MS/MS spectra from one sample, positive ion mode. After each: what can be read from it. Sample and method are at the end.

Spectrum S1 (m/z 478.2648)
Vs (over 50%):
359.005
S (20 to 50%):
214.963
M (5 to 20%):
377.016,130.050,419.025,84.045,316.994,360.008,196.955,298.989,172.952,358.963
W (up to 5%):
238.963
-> Small ions: 130.050 C5H8NO3+, 84.045 C4H6NO+. tR 17 s.

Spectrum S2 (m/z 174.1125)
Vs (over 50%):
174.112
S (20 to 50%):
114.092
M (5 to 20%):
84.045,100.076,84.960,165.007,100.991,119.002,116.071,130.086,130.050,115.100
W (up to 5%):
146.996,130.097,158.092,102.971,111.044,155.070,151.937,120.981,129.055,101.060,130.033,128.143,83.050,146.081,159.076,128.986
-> Ion C8H16NO3+, likely [M+H]+ of C8H15NO3; structure open. tR 25 s.
Annotated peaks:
- 83.050 = C5H7O+ (loss of C3H9NO2)
- 84.045 = C4H6NO+ (loss of C4H10O2)
- 100.076 = C5H10NO+ (loss of C3H6O2)
- 101.060 = C5H9O2+ (loss of C3H7NO)
- 111.044 = C6H7O2+ (loss of C2H9NO)
- 114.092 = C6H12NO+ (loss of C2H4O2)
- 116.071 = C5H10NO2+ (loss of C3H6O)
- 129.055 = C6H9O3+ (loss of C2H7N)
- 130.050 = C5H8NO3+ (loss of C3H8)
- 130.086 = C6H12NO2+ (loss of C2H4O)
- 146.081 = C6H12NO3+ (loss of C2H4)
- 174.112 = C8H16NO3+ precursor

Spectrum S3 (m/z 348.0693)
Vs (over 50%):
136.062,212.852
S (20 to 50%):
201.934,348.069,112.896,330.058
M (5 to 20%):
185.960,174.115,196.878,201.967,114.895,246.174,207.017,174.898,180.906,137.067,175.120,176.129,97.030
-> Reads as inorganic or metal-containing ion. tR 18 s.

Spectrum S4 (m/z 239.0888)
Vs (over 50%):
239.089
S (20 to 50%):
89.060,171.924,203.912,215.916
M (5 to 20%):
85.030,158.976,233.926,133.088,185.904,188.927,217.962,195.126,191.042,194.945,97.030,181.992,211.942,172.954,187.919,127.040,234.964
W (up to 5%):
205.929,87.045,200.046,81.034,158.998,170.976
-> The ion is C10H16NaO5+. This ion alone may not settle the call. Some main peaks are unassigned, so the spectrum may be mixed. tR 16 s.

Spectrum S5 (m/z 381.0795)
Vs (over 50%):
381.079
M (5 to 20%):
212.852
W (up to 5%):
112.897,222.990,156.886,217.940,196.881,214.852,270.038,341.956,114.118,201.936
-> Reads as inorganic or metal-containing ion. tR 18 s.

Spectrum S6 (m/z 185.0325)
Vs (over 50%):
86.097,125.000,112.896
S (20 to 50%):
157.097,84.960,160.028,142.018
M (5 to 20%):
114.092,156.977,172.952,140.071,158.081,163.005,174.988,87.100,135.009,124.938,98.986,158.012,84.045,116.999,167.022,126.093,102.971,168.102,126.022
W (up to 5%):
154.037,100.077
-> No annotation. tR 21 s.

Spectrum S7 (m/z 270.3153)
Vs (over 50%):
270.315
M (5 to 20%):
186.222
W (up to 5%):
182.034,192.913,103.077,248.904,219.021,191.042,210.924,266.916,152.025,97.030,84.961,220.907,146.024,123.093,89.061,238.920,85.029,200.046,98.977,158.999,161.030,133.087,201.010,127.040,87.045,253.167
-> The ion is C18H40N+. tR 16 s.

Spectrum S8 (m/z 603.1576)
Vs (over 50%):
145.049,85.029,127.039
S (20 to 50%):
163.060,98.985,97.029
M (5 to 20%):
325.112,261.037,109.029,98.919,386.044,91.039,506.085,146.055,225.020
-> Small ions: 109.029 C6H5O2+, 97.029 C5H5O2+, 91.039 C3H7O3+, 85.029 C4H5O2+. tR 24 s.

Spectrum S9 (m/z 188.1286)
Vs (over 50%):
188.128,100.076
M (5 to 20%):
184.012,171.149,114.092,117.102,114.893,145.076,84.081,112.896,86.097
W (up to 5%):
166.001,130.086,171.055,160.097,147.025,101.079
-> Best ion formula, uncertain: C9H18NO3+. tR 20 s.
Annotated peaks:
- 84.081 = C5H10N+
- 86.097 = C5H12N+
- 100.076 = C5H10NO+ (loss of C4H8O2)
- 114.092 = C6H12NO+ (loss of C3H6O2)
- 130.086 = C6H12NO2+ (loss of C3H6O)
- 160.097 = C7H14NO3+ (loss of C2H4)
- 188.128 = C9H18NO3+ precursor

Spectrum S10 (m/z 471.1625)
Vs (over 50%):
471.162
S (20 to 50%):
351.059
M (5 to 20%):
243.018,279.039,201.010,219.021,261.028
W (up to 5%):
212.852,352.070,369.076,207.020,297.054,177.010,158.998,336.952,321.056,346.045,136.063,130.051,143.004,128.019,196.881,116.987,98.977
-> Best ion formula, uncertain: C20H32KO10+. This ion alone may not settle the call. tR 23 s.

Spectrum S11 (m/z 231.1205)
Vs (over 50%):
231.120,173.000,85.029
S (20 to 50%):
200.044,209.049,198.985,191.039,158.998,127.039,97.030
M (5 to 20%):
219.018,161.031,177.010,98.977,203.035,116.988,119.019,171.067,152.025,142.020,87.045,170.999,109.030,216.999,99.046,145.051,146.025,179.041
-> Best ion formula, uncertain: C9H20NaO5+. This scan alone may not settle the call. Some main peaks are unassigned, so the spectrum may be mixed. tR 17 s.

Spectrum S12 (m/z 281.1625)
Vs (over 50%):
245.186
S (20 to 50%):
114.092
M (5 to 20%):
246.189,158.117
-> Neutral losses: HCl to 245.186. Small ions: 114.092 C6H12NO+. tR 22 s.

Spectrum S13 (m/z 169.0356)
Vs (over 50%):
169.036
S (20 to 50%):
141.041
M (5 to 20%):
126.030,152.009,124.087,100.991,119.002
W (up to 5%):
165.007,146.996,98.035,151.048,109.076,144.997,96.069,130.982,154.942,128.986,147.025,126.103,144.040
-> Tentatively Uric acid, O=c1[nH]c(=O)c2[nH]c(O)nc2[nH]1 or a related isomer (C5H4N4O3, [M+H]+). This scan alone may not settle the call. tR 23 s.
Annotated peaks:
- 98.035 = C3H4N3O+ (loss of C2HNO2)
- 126.030 = C4H4N3O2+ (loss of HNCO)
- 141.041 = C4H5N4O2+ (loss of CO)
- 169.036 = C5H5N4O3+ precursor

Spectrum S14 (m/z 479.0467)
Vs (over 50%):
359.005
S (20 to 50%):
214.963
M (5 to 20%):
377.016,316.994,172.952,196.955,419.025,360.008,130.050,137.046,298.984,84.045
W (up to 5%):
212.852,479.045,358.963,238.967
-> Reads as inorganic or metal-containing ion. This scan alone may not settle the call. tR 23 s.

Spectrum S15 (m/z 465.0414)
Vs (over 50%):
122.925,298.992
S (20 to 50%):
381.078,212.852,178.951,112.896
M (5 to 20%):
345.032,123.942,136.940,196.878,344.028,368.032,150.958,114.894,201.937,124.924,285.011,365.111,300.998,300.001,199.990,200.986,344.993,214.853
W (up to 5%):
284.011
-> Reads as inorganic or metal-containing ion. tR 21 s.

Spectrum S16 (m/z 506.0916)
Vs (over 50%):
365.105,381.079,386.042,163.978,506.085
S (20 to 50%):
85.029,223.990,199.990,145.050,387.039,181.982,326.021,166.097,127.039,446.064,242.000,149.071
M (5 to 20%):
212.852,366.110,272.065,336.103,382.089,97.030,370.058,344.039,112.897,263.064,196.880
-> Neutral losses: C6H10O5 to 344.039. Small ions: 166.097 C8H12N3O+, 127.039 C6H7O3+, 85.029 C4H5O2+. tR 22 s.

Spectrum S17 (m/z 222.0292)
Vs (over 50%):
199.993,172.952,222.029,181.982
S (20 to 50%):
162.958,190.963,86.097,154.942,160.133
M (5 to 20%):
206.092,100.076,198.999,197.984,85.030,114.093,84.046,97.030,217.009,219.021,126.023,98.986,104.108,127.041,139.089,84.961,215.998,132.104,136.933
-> Best ion formula, uncertain: C5H14KNO4P+. This ion alone may not settle the call. Some main peaks are unassigned, so the spectrum may be mixed. tR 22 s.

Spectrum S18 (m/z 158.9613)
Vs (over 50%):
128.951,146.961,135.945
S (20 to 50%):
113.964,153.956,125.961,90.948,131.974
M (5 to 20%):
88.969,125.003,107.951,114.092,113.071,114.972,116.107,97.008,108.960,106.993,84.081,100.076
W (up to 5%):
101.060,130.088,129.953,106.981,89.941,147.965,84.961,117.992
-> Reads as inorganic or metal-containing ion. tR 17 s.

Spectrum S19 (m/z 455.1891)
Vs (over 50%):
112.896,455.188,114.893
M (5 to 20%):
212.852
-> The ion is C20H32NaO10+. This ion alone may not settle the call. Some main peaks are unassigned, so the spectrum may be mixed. tR 18 s.

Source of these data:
Source: Homo sapiens
MS platform: Q Exactive
Study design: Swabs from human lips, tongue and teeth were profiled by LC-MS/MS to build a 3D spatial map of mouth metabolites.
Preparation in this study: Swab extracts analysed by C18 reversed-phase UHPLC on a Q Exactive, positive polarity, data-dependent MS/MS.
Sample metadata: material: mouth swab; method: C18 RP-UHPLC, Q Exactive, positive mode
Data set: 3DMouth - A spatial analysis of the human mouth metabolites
Tags: Human, Swab, Mouth, Teeth
MassIVE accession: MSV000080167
